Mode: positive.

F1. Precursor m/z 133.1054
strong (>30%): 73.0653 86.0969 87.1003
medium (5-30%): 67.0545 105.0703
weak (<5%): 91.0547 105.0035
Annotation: Likely formula C6H13NO2 ([M+H]+, ion C6H14NO2+). Class: Carboxylic acids and derivatives. The selected precursor is its M+1 isotope peak. The spectrum may be mixed. RT = 3.2 min Energy setting: 35.

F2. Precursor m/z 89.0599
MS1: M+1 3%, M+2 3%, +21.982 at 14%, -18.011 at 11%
strong (>30%): 61.0288 [C2H5O2+ (C2H4 lost)]
weak (<5%): 70.0654
Annotation: Likely formula C4H8O2 ([M+H]+, ion C4H9O2+). RT = 3.3 min Energy setting: 35.
Ranked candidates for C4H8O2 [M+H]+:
  0.36 Ethyl acetate, CCOC(C)=O
  0.08 Isopropyl formate, CC(C)OC=O
  0.56 not listed

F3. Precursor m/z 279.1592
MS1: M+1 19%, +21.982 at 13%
strong (>30%): 149.0240 [C8H5O3+ (C8H18O lost)]
medium (5-30%): 57.0702 [C4H9+] 121.0288 [C7H5O2+ (C9H18O2 lost)]
weak (<5%): 219.0582
Annotation: Likely Dibutyl phthalate, CCCCOC(=O)c1ccccc1C(=O)OCCCC or a close isomer (C16H22O4, [M+H]+). Class: Benzene and substituted derivatives. RT = 3.2 min Energy setting: 35.
Ranked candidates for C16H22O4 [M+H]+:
  0.82 Dibutyl phthalate, CCCCOC(=O)c1ccccc1C(=O)OCCCC
  0.06 Diisobutyl phthalate, CC(C)COC(=O)c1ccccc1C(=O)OCC(C)C
  0.12 not listed

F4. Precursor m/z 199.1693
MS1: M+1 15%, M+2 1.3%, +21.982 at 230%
strong (>30%): 69.0703 [C5H9+ (C7H14O2 lost)] 111.1174 [C8H15+ (C4H8O2 lost)]
medium (5-30%): 55.0546 [C4H7+ (C8H16O2 lost)] 74.0967 83.0859 [C6H11+ (C6H12O2 lost)] 57.0702 [C4H9+ (C8H14O2 lost)]
weak (<5%): 184.9697 67.0546 [C5H7+ (C7H16O2 lost)] 93.0703
Annotation: Likely formula C12H22O2 ([M+H]+, ion C12H23O2+). RT = 3.2 min Energy setting: 35.

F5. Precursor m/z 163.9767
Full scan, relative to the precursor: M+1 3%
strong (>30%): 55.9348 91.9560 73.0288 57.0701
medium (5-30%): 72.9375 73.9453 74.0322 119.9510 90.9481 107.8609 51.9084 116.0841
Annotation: Reads as inorganic or metal-containing ion. RT = 3.3 min Energy setting: 35.

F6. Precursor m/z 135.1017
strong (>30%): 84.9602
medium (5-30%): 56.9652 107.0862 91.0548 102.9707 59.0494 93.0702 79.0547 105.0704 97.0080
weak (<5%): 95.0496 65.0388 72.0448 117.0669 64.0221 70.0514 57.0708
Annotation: Tentative composition C6H15O3+. Much of the strong signal is not assigned to this ion. The spectrum may be mixed. RT = 3.3 min Energy setting: 35.

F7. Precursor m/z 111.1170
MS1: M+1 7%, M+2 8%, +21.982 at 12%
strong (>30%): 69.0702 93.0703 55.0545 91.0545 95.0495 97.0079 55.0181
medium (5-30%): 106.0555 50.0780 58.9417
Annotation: The ion is C8H15+. RT = 3.2 min Energy setting: 35.

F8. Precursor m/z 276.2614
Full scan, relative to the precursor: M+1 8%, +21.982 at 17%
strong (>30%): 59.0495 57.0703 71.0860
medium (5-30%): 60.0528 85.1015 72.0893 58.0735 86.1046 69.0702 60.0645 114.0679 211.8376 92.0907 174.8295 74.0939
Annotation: Likely formula C16H34O3 ([M+H]+, ion C16H35O3+). The selected precursor is its M+1 isotope peak. RT = 3.3 min Energy setting: 35.

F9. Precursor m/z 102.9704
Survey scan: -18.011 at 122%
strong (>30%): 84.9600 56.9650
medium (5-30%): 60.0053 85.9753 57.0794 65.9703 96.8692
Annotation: Reads as inorganic or metal-containing ion. This scan alone may not settle the call. RT = 3.2 min Energy setting: 35.

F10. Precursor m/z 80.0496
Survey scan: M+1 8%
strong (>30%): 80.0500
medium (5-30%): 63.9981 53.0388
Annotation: Tentative composition C5H6N+. RT = 3.3 min Energy setting: 35.

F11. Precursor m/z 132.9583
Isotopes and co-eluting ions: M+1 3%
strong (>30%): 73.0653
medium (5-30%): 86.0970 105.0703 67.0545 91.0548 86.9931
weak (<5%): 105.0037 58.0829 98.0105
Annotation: Unknown. RT = 3.3 min Energy setting: 35.

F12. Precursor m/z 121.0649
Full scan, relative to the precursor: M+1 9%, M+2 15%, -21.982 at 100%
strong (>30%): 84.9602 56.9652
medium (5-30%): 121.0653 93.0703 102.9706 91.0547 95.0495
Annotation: Tentative composition C8H9O+. This spectrum alone may not be enough to confirm it. Much of the strong signal is not assigned to this ion. RT = 3.2 min Energy setting: 35.

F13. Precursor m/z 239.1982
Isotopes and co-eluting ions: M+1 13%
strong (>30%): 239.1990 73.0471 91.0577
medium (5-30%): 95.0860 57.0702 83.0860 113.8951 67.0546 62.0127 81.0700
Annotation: Reads as siloxane background ion. RT = 3.3 min Energy setting: 35.

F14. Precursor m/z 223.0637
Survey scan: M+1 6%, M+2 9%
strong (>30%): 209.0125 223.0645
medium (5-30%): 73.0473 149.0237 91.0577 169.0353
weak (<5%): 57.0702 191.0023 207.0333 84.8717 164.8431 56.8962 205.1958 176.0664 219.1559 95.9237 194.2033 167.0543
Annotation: Reads as metal adduct ion. RT = 3.2 min Energy setting: 35.

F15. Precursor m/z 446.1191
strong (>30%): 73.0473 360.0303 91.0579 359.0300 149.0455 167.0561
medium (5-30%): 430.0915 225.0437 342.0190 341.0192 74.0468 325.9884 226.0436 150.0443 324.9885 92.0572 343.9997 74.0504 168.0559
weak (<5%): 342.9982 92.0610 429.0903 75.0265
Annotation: Reads as siloxane background ion. RT = 3.3 min Energy setting: 35.

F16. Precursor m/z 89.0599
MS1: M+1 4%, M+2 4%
strong (>30%): 61.0288 [C2H5O2+ (C2H4 lost)]
weak (<5%): 70.0655
Annotation: Likely formula C4H8O2 ([M+H]+, ion C4H9O2+). RT = 3.2 min Energy setting: 35.
Ranked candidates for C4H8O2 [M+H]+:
  0.36 Ethyl acetate, CCOC(C)=O
  0.08 Isopropyl formate, CC(C)OC=O
  0.56 not listed

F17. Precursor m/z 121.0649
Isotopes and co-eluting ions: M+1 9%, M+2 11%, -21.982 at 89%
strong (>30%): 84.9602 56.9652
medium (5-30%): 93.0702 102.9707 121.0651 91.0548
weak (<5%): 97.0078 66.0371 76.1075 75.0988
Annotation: Tentative composition C8H9O+. This spectrum alone may not be enough to confirm it. Much of the strong signal is not assigned to this ion. RT = 3.3 min Energy setting: 35.

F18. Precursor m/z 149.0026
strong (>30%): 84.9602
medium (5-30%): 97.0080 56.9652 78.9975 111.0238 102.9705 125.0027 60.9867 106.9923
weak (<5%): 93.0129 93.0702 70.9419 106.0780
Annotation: Likely calcium adduct ion: CaC5H5N2O+. The spectrum may be mixed. RT = 3.3 min Energy setting: 35.

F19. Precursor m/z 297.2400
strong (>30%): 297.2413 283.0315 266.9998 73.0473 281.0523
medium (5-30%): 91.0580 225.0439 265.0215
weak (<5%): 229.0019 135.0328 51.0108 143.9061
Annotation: The ion is C16H34NaO3+. Another ion of the same compound would help confirm this. Much of the strong signal is not assigned to this ion. The spectrum may be mixed. RT = 3.2 min Energy setting: 35.

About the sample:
Species: Vibrio cholerae
Instrument: Thermo Fusion Orbitrap
Run details: material: bacterial cells; method: rp pos; strain: N16961 background
Project: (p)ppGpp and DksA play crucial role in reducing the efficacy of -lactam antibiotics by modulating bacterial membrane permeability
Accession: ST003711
